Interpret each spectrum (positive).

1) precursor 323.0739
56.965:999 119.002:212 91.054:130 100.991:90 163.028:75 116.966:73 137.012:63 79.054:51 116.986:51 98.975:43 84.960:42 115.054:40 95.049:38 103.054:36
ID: Ion formula C13H16NaO8+; adduct and structure open. This ion alone may not settle the call. Much of the strong signal is not assigned to this ion. CE 80.

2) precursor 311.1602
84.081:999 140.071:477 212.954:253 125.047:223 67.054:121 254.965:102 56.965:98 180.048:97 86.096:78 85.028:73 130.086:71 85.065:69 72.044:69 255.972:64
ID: Ion C15H23N2O5+, likely [M+H]+ of C15H22N2O5; structure open. CE 50.
Assigned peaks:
- 140.071 C7H10NO2+ loss of C8H13NO3
- 130.086 C6H12NO2+ loss of C9H11NO3
- 125.047 C6H7NO2+•
- 86.096 C5H12N+
- 85.065 C5H9O+
- 85.028 C4H5O2+
- 84.081 C5H10N+
- 72.044 C3H6NO+
- 67.054 C5H7+

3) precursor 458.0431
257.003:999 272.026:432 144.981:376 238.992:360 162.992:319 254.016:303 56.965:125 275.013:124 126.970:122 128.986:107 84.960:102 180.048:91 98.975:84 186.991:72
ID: Candidate ion formulas, none certain: C21H11F3N3O4S+ 0.33. CE 60.

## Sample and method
Organism listed for the study: Homo sapiens
Title: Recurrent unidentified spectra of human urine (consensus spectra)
